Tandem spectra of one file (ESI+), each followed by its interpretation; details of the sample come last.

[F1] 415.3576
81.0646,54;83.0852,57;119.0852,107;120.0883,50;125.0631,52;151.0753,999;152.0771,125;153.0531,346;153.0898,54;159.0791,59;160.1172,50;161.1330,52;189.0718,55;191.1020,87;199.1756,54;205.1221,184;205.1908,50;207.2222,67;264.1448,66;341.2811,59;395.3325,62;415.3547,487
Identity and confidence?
Ion formula probably C28H47O2+. Likely class: Prenol lipids. Retention time: 9.0 min.
Possible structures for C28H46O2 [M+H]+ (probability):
  CC(C)=CCCC(C)CCCC(C)CCCC1(C)CCc2cc(O)c(C)c(C)c2O1 0.14
  CC(=CCCC(C)CCCC1(C)CCc2cc(O)c(C)c(C)c2O1)CCCC(C)C 0.13
  CC(=CCCC1(C)CCc2cc(O)c(C)c(C)c2O1)CCCC(C)CCCC(C)C 0.10
  CC(=CCCC(C)CCCC1(C)CCc2c(C)c(O)cc(C)c2O1)CCCC(C)C 0.09
  CC(C)=CCCC(C)CCCC(C)CCCC1(C)CCc2c(C)c(O)cc(C)c2O1 0.08
  none of these 0.46
Peak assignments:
  415.3547 = C28H47O2+ (precursor)
  341.2811 = C24H37O+ (C4H10O lost)
  205.1221 = C13H17O2+
  161.1330 = C12H17+
  159.0791 = C11H11O+
  153.0898 = C9H13O2+
  151.0753 = C9H11O2+
  119.0852 = C9H11+
  83.0852 = C6H11+

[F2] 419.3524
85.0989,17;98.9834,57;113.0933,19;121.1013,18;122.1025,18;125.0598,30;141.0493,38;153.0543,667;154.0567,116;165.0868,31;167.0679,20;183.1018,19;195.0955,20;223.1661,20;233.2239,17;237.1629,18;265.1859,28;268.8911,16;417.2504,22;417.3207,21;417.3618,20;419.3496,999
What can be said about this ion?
Ion formula probably C27H47O3+. A better scan would help confirm this. Retention time: 9.0 min.
Peak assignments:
  419.3496 = C27H47O3+ (precursor)
  153.0543 = C8H9O3+
  125.0598 = C7H9O2+

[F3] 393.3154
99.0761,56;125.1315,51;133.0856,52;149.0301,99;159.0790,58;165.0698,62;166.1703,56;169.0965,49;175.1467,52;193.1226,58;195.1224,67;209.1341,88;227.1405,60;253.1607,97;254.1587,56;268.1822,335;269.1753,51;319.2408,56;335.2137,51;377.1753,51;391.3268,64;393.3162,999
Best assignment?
Ion formula probably C28H41O+. Retention time: 9.0 min.

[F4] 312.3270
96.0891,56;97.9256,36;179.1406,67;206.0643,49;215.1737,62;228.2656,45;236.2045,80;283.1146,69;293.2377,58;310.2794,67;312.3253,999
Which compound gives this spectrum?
Ion formula probably C20H42NO+. A better scan would help confirm this. Retention time: 9.0 min.

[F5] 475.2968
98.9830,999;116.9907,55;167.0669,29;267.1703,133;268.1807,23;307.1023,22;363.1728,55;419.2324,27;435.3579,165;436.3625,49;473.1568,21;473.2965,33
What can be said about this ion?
Ion formula probably C28H44O4P+. A better scan would help confirm this. Retention time: 9.0 min.
Possible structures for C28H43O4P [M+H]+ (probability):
  CC(C)(C)CC(C)(C)c1ccc(OP(=O)(O)Oc2ccc(C(C)(C)CC(C)(C)C)cc2)cc1 0.12
  bis(2,4-ditert-butylphenyl) hydrogen phosphate, CC(C)(C)c1ccc(OP(=O)(O)Oc2ccc(C(C)(C)C)cc2C(C)(C)C)c(C(C)(C)C)c1 0.04
  none of these 0.84
Peak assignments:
  363.1728 = C20H28O4P+
  267.1703 = C12H28O4P+
  98.9830 = H4O4P+

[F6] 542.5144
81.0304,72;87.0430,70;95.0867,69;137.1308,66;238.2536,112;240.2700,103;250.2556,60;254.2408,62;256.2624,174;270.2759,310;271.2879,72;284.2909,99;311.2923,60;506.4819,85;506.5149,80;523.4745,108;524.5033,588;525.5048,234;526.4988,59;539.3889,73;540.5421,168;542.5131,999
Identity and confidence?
Ion formula probably C33H68NO4+. A better scan would help confirm this. Retention time: 9.0 min.

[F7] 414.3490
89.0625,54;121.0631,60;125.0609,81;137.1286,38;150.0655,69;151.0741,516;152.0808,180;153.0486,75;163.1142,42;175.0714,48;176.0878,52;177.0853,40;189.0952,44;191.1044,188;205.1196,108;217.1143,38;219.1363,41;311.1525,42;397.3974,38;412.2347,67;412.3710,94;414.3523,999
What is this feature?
Fragments with one fitting formula: 152.0808 C7H10N3O+. Retention time: 9.0 min.

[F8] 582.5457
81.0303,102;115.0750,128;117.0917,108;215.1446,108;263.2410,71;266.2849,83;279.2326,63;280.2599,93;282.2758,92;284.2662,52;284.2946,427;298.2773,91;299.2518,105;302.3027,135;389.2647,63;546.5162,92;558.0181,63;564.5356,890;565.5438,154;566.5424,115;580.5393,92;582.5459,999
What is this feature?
Likely the lipid Cer 36:1;O3 (C36H71NO4, [M+H]+). Retention time: 9.0 min.
Peak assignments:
  564.5356 = C36H70NO3+ (H2O lost)
  284.2946 = C18H38NO+
  279.2326 = C18H31O2+
  266.2849 = C18H36N+
  117.0917 = C6H13O2+
  115.0750 = C6H11O2+

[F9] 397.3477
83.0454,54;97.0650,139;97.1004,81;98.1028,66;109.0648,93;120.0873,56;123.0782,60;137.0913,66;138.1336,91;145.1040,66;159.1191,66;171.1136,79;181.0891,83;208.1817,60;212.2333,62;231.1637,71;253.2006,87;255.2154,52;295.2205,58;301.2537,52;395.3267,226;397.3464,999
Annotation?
Ion formula probably C28H45O+. A better scan would help confirm this. Retention time: 9.1 min.

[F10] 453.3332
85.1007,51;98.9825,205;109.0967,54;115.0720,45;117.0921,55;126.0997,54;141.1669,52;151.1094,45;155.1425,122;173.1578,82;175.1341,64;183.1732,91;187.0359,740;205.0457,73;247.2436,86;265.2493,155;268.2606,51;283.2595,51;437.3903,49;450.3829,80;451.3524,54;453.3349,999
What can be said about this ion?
Ion formula probably C30H45O3+. A better scan would help confirm this. Retention time: 9.1 min.

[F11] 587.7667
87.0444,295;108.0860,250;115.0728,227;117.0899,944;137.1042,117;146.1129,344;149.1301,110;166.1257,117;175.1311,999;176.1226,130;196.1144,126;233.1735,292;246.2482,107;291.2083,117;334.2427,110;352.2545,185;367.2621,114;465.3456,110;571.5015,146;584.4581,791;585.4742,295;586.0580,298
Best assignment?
Fragments with one fitting formula: 87.0444 C4H7O2+. Retention time: 9.1 min.

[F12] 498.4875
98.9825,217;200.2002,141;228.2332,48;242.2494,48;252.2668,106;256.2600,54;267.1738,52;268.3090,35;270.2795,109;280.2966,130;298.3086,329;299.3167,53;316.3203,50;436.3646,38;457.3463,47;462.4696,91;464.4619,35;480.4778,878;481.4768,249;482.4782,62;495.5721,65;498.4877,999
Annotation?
C31H64NO3+; most likely C31H63NO3 as [M+H]+. No structure assigned. Likely class: Sphingolipids. Retention time: 9.2 min.
Peak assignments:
  498.4877 = C31H64NO3+ (precursor)
  480.4778 = C31H62NO2+ (H2O lost)
  316.3203 = C19H42NO2+
  298.3086 = C19H40NO+
  270.2795 = C17H36NO+
  252.2668 = C17H34N+
  228.2332 = C14H30NO+
  200.2002 = C12H26NO+

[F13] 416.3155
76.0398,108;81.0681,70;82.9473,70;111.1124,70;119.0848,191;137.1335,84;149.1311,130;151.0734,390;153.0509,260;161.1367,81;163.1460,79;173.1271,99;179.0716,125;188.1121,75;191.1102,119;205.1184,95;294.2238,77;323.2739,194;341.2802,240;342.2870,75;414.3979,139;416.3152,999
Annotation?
Ion formula probably C26H42NO3+. A better scan would help confirm this. Retention time: 9.2 min.

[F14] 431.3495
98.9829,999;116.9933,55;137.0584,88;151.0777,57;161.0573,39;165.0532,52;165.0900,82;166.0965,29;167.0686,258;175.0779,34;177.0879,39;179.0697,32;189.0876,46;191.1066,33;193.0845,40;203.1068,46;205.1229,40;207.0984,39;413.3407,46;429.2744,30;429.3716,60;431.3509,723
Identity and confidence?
Ion formula probably C28H47O3+. A better scan would help confirm this. Some main peaks are unassigned, so the spectrum may be mixed. Retention time: 9.2 min.

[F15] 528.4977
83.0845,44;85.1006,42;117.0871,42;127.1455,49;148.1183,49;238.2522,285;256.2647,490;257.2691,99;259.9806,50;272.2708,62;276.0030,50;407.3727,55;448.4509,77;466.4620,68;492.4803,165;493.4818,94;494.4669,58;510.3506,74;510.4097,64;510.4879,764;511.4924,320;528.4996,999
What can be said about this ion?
Tentatively the lipid Cer 32:0;O3 (C32H65NO4, [M+H]+). Retention time: 9.2 min.
Peak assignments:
  528.4996 = C32H66NO4+ (precursor)
  510.4879 = C32H64NO3+ (H2O lost)
  466.4620 = C30H60NO2+ (C2H6O2 lost)
  448.4509 = C30H58NO+ (C2H8O3 lost)
  238.2522 = C16H32N+
  85.1006 = C6H13+
  83.0845 = C6H11+

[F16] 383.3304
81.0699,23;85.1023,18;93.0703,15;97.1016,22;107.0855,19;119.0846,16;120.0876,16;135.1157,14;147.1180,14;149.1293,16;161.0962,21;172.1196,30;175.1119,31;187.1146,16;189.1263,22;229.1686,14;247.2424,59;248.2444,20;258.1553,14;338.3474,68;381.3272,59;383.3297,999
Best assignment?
Ion formula probably C27H43O+. A better scan would help confirm this. Retention time: 9.2 min.

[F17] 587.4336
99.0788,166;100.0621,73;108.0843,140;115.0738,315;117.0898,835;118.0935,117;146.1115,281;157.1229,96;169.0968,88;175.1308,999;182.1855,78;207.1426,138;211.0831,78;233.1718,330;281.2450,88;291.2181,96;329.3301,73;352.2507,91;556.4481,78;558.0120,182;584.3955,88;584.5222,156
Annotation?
Ion formula probably C36H59O6+. A better scan would help confirm this. Some main peaks are unassigned, so the spectrum may be mixed. Retention time: 9.2 min.

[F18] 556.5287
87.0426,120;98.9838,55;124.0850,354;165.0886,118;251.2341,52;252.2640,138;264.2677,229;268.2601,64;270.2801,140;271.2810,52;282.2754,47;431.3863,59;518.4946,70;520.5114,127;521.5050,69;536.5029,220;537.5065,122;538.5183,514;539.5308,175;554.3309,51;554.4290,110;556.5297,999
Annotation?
The ion is C34H70NO4+. A better scan would help confirm this. Retention time: 9.2 min.

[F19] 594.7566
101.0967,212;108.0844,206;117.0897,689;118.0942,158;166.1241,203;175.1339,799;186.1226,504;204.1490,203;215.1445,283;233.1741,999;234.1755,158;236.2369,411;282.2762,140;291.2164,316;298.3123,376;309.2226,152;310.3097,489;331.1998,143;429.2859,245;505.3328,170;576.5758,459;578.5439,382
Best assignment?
Fragments with one fitting formula: 101.0967 C6H13O+. Retention time: 9.2 min.

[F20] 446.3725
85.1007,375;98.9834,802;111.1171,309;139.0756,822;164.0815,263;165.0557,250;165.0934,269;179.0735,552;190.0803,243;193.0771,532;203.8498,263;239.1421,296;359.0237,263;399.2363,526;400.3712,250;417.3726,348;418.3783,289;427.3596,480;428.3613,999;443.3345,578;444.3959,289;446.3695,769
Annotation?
Precursor loses H2O to 428.3613, CO to 418.3783. Fragments with one fitting formula: 111.1171 C8H15+, 85.1007 C6H13+. Retention time: 9.2 min.

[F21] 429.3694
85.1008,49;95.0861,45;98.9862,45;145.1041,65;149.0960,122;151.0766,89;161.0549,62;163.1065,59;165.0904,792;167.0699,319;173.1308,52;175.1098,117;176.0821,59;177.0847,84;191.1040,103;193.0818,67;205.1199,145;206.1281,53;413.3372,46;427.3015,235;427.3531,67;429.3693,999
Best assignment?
The ion is C29H49O2+. A better scan would help confirm this. Retention time: 9.3 min.

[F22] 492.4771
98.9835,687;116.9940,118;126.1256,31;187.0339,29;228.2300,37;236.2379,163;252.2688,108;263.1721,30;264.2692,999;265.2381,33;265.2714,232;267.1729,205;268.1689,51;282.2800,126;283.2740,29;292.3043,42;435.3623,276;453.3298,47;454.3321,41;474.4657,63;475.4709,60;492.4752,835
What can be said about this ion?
The ion is C32H62NO2+. Retention time: 9.3 min.

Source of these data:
Species: Homo sapiens
Acquired on: maXis
Study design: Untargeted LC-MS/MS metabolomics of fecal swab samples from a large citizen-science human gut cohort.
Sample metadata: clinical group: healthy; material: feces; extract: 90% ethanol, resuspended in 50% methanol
Dataset: AmericanGut3K dataset
